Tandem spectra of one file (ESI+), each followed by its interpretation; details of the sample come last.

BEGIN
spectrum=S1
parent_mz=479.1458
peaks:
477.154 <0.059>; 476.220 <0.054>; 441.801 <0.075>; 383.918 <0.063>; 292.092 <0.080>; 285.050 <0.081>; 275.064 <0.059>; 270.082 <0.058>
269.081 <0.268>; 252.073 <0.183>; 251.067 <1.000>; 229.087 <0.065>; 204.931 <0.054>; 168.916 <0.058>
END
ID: The ion is C28H24NaO6+. A better scan would help confirm this. tR 6.5 min.
Peak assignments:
229.087 C14H13O3+
251.067 C14H12NaO3+
269.081 C16H13O4+
285.050 C17H10NaO3+

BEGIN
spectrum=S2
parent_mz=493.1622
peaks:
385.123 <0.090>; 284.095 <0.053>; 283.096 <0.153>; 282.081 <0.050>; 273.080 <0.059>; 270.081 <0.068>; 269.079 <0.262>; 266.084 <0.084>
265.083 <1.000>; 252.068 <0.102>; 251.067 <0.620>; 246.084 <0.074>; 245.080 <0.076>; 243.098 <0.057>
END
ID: Likely formula C29H26O6 ([M+Na]+, ion C29H26NaO6+). A better scan would help confirm this. tR 6.5 min.
Peak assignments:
243.098 C13H16NaO3+
251.067 C14H12NaO3+
385.123 C28H17O2+

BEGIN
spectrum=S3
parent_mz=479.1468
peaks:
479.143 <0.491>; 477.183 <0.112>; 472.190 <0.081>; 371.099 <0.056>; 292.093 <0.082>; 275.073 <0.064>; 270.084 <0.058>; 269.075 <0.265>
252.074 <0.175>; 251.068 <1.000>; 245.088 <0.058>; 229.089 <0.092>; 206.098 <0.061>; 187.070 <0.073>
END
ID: The ion is C28H24NaO6+. A better scan would help confirm this. tR 6.5 min.

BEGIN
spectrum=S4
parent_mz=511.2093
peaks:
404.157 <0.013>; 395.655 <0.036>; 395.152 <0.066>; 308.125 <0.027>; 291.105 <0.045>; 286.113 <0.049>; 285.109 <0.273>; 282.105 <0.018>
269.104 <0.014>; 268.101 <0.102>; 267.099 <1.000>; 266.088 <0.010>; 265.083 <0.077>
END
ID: Best ion formula, uncertain: C30H32NaO6+. tR 6.7 min.

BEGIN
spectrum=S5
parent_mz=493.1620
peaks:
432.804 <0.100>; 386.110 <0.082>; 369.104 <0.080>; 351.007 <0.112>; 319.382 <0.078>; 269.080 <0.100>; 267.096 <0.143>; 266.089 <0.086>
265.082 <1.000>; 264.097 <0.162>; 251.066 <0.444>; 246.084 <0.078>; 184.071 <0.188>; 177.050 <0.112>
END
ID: Likely formula C29H26O6 ([M+Na]+, ion C29H26NaO6+). A better scan would help confirm this. tR 6.5 min.
Peak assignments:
251.066 C14H12NaO3+
265.082 C15H14NaO3+

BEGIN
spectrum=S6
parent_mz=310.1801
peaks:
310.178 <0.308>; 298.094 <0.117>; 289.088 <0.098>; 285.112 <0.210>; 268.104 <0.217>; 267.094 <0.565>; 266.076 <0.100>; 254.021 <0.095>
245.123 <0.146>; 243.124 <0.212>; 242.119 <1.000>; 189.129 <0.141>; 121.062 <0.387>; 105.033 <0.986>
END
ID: The ion is C20H24NO2+. tR 6.6 min.

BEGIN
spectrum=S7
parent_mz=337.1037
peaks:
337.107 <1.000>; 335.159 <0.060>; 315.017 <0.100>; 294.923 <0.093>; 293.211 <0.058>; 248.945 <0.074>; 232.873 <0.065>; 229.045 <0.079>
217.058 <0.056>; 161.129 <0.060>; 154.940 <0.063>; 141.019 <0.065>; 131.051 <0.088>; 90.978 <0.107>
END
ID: Best ion formula, uncertain: C18H18NaO5+. Another ion of the same compound would help confirm this. tR 6.4 min.

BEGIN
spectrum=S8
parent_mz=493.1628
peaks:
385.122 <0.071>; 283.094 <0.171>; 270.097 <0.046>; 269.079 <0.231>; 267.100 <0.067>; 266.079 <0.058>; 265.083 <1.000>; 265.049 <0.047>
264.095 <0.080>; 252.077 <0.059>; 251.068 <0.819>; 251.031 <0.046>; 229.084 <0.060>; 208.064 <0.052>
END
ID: Likely formula C29H26O6 ([M+Na]+, ion C29H26NaO6+). A better scan would help confirm this. tR 6.5 min.
Peak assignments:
265.083 C15H14NaO3+

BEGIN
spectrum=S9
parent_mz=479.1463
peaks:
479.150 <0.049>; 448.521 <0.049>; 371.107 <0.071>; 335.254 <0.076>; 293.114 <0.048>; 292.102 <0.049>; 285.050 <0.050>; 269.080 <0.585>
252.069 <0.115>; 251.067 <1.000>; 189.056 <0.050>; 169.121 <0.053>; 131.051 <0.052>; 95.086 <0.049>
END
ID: The ion is C28H24NaO6+. A better scan would help confirm this. tR 6.5 min.
Peak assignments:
95.086 C7H11+
189.056 C11H9O3+
251.067 C14H12NaO3+
285.050 C17H10NaO3+
371.107 C27H15O2+
479.150 precursor

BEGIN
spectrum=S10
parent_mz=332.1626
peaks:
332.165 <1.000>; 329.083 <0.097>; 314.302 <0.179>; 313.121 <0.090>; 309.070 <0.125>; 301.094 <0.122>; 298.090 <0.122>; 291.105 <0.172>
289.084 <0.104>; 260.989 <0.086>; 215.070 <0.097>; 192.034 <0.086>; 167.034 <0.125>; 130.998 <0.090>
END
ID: The ion is C20H23NNaO2+. Another ion of the same compound would help confirm this. tR 6.6 min.

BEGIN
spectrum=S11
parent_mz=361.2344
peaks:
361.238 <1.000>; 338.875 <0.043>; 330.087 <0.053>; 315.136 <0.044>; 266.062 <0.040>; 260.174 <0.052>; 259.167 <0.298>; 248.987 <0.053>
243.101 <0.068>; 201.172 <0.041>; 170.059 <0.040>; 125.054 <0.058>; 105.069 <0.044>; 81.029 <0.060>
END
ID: Best ion formula, uncertain: C20H34NaO4+. tR 6.5 min.

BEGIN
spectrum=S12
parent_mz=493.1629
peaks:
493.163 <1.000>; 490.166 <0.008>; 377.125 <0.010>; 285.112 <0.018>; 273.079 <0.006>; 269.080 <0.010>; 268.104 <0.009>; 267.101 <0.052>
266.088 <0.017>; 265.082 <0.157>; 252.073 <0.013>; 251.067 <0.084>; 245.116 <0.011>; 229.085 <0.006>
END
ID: Likely formula C29H26O6 ([M+Na]+, ion C29H26NaO6+). A better scan would help confirm this. tR 6.7 min.
Peak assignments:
251.067 C14H12NaO3+
265.082 C15H14NaO3+
493.163 precursor

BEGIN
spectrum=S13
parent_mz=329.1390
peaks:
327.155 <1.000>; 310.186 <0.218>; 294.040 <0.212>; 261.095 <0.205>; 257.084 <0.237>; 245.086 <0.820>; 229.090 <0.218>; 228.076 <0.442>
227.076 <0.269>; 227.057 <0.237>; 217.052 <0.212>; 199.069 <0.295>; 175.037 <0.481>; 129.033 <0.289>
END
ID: Best ion formula, uncertain: C19H21O5+. Some main peaks are unassigned, so the spectrum may be mixed. tR 6.6 min.

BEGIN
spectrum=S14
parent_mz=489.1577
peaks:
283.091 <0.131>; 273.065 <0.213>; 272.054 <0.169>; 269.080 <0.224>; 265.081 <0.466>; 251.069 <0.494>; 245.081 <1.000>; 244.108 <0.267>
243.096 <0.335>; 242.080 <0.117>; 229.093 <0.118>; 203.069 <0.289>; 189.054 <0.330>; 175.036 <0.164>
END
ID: The ion is C28H25O8+. Likely class: Coumarins and derivatives. A better scan would help confirm this. tR 6.5 min.
Peak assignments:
189.054 C11H9O3+
203.069 C12H11O3+
245.081 C14H13O4+
251.069 C16H11O3+
269.080 C16H13O4+

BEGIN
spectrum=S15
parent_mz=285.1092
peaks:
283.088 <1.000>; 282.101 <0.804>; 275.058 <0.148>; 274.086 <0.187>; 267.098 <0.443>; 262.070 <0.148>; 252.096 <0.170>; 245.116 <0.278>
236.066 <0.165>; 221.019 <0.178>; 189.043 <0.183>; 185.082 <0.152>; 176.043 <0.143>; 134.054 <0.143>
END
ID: Best ion formula, uncertain: C15H18NaO4+. Some main peaks are unassigned, so the spectrum may be mixed. tR 6.7 min.

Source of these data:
Organism or sample type: Citrus sinensis
MS platform: maXis 4G
Preparation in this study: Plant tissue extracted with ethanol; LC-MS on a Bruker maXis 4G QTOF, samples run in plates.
Genotype: rootstock: Sour Orange
Hlb disease rating: 3
Health: Sick
Strain: Parson Brown
Material: Roots
Title: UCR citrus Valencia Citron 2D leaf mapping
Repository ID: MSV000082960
